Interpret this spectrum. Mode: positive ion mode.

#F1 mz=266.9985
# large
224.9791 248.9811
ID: Reads as inorganic or metal-containing ion. This scan alone may not settle the call. Observed at 55.6 min.

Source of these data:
Organism: Homo sapiens
Mass spectrometer: LTQ Orbitrap Velos
Material: Calu-3 2B4 cells
Time: 12 hours
Treatment: MERS-CoV expressing RFP infection
Method: lipidomics, positive mode
Title: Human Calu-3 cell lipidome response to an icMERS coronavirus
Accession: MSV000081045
